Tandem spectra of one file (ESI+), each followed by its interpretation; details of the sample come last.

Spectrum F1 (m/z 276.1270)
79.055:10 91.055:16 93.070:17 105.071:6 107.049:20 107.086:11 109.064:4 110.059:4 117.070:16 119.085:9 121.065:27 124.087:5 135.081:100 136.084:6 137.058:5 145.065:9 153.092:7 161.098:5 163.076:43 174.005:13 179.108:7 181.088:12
Best ion formula, uncertain: C12H22NO4S+. (p = 0.66). RT = 170 s.
Assigned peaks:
  79.055 = C6H7+
  91.055 = C7H7+
  93.070 = C7H9+
  105.071 = C8H9+
  107.049 = C7H7O+
  107.086 = C8H11+
  117.070 = C9H9+
  119.085 = C9H11+
  121.065 = C8H9O+
  135.081 = C9H11O+
  145.065 = C10H9O+
  163.076 = C10H11O2+
  179.108 = C11H15O2+

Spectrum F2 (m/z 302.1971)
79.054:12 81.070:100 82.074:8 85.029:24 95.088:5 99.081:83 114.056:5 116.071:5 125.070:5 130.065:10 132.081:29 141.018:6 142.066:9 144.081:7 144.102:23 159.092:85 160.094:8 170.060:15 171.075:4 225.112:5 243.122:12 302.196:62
Ion C15H28NO5+, likely [M+H]+ of C15H27NO5; structure open. A better scan would help confirm this. (p = 0.81). RT = 171 s.
Assigned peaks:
  79.054 = C6H7+
  81.070 = C6H9+
  85.029 = C4H5O2+
  99.081 = C6H11O+
  116.071 = C5H10NO2+
  130.065 = C9H8N+
  132.081 = C9H10N+
  141.018 = C6H5O4+
  142.066 = C10H8N+
  144.081 = C10H10N+
  144.102 = C7H14NO2+
  225.112 = C12H17O4+
  243.122 = C12H19O5+
  302.196 = C15H28NO5+ (precursor)
Structure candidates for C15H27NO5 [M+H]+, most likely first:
  CC1CCCC(CC(=O)OC(CC(=O)[O-])C[N+](C)(C)C)O1 (in silico) 0.10
  none of these 0.90

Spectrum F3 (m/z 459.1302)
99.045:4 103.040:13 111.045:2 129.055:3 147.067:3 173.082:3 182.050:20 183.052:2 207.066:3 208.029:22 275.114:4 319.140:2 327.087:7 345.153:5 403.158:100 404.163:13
Ion C16H23N6O8S+, likely [M+H]+ of C16H22N6O8S; structure open. RT = 171 s

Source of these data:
Source: Homo sapiens
Mass spectrometer: maXis
Clinical group: pregnant
Method: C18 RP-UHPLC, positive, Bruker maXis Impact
Treatment: before probiotic supplement
Material: urine
Project: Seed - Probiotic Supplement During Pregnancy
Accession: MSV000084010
